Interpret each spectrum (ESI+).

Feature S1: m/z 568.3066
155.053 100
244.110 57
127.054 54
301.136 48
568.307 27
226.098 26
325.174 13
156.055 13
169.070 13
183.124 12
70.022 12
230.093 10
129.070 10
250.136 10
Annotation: By mass alone: 127.054 C10H7+. No confident formula. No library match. Retention time: 2.1 min.

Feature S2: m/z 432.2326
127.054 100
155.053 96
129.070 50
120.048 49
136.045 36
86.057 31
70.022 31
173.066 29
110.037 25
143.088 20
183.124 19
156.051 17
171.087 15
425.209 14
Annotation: By mass alone: 127.054 C10H7+. No confident formula. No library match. Retention time: 2.2 min.

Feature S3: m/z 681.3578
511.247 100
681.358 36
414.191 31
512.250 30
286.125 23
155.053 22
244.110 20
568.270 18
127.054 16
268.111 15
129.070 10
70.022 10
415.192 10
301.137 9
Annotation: By mass alone: 127.054 C10H7+. No confident formula. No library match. Retention time: 2.2 min.

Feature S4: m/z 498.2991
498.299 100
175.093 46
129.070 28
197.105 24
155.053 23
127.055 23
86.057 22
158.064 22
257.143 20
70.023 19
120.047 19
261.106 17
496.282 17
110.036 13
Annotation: By mass alone: 127.055 C10H7+. No confident formula. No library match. Retention time: 2.3 min.

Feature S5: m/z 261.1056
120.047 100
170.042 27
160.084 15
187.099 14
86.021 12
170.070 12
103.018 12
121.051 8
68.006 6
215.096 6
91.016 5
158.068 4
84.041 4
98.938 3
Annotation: Neutral losses: C3H9NO2 to 170.042. Formula candidates: C14H17N2OS+, score 0.10. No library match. Retention time: 2.3 min.

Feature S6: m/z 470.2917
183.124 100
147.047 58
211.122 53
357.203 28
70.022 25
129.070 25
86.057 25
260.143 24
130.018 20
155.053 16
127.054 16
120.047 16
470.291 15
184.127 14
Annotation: By mass alone: 127.054 C10H7+. No confident formula. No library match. Retention time: 2.3 min.

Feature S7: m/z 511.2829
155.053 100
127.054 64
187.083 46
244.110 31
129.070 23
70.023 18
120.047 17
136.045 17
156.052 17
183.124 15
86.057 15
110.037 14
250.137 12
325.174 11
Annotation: By mass alone: 127.054 C10H7+. No confident formula. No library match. Retention time: 2.3 min.

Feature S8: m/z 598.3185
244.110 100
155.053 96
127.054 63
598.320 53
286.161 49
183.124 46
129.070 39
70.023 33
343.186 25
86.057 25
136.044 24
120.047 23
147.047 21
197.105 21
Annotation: By mass alone: 127.054 C10H7+. No confident formula. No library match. Retention time: 2.4 min.

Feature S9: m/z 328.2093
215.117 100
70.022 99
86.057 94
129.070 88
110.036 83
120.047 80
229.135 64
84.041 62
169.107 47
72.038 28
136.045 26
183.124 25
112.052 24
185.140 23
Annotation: No confident formula. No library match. Retention time: 2.4 min.

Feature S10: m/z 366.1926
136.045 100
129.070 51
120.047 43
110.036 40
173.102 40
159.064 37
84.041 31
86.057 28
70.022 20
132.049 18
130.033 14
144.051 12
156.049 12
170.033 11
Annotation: No confident formula. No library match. Retention time: 2.4 min.

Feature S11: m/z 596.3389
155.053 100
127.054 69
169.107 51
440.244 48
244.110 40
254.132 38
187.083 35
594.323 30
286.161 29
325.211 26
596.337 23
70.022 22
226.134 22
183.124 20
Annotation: By mass alone: 127.054 C10H7+. No confident formula. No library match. Retention time: 2.4 min.

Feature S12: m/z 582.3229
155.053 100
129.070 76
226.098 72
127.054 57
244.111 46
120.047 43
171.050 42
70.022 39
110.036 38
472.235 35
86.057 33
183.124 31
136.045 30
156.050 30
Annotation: By mass alone: 127.054 C10H7+. No confident formula. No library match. Retention time: 2.5 min.

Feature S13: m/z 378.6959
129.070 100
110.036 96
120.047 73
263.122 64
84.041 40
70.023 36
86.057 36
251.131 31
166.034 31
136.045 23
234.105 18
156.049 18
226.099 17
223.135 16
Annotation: No confident formula. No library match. Retention time: 2.5 min.

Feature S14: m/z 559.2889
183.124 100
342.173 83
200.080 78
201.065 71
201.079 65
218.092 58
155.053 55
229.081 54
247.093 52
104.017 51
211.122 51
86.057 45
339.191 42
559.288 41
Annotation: No confident formula. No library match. Retention time: 2.5 min.

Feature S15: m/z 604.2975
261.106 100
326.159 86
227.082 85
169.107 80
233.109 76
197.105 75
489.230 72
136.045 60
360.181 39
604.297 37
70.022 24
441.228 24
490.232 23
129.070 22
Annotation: No confident formula. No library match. Retention time: 2.5 min.

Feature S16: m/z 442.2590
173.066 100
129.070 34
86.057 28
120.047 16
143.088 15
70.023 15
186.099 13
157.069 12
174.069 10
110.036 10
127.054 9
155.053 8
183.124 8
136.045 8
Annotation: By mass alone: 127.054 C10H7+. No confident formula. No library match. Retention time: 2.6 min.

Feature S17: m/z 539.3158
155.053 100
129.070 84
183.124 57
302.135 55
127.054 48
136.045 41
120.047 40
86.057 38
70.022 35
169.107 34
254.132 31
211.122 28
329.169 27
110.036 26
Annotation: By mass alone: 127.054 C10H7+. No confident formula. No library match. Retention time: 2.6 min.

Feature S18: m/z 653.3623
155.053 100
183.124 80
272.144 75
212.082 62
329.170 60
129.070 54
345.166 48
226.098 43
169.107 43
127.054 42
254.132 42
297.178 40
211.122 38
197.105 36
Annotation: By mass alone: 127.054 C10H7+. No confident formula. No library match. Retention time: 2.6 min.

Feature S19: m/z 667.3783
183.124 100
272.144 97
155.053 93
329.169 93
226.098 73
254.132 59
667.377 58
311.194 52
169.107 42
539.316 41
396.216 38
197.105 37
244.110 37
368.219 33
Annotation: No confident formula. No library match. Retention time: 2.7 min.

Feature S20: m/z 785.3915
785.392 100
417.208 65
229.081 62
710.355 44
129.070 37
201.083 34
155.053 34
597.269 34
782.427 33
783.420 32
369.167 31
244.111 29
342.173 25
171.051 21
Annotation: Neutral losses: C2H5NO2 to 710.355. No confident formula. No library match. Retention time: 2.7 min.

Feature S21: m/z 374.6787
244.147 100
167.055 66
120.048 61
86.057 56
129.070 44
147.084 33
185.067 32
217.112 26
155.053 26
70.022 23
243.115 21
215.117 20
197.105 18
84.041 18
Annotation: No confident formula. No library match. Retention time: 2.7 min.

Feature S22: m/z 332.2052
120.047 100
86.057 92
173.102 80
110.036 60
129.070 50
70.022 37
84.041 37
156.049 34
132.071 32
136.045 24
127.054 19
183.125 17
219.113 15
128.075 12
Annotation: By mass alone: 127.054 C10H7+. No confident formula. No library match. Retention time: 2.7 min.

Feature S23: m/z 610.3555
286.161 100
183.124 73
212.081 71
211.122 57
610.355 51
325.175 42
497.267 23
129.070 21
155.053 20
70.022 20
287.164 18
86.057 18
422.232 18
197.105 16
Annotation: No confident formula. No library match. Retention time: 2.7 min.

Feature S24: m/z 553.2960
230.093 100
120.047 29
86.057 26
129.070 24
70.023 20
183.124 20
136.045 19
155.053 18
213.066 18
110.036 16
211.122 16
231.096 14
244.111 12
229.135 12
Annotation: No confident formula. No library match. Retention time: 2.7 min.

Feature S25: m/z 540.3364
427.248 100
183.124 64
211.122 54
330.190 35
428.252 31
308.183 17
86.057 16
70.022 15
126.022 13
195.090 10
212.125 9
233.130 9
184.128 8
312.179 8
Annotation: No confident formula. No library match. Retention time: 2.8 min.

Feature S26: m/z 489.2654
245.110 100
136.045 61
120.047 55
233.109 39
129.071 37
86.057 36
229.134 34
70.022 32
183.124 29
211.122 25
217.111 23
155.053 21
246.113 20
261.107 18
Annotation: No confident formula. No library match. Retention time: 2.8 min.

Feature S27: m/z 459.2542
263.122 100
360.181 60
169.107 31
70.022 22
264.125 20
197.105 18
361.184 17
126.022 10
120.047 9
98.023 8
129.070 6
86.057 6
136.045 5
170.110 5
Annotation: By mass alone: 98.023 C4H4NO2+. No confident formula. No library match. Retention time: 2.8 min.

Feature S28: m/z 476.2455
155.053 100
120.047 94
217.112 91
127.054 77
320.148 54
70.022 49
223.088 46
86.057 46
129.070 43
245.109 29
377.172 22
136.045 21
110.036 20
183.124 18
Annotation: By mass alone: 127.054 C10H7+. No confident formula. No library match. Retention time: 2.8 min.

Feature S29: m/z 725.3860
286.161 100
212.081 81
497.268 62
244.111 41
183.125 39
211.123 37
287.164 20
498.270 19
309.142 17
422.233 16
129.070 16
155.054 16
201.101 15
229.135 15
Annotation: No confident formula. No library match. Retention time: 2.9 min.

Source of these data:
Instrument: impact HD
Study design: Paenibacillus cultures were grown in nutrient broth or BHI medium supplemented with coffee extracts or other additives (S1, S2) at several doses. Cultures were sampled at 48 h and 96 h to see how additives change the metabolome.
Run details: time: 96 h; medium: Nutrient Broth; run type: medium control; material: bacterial culture extract
Dataset: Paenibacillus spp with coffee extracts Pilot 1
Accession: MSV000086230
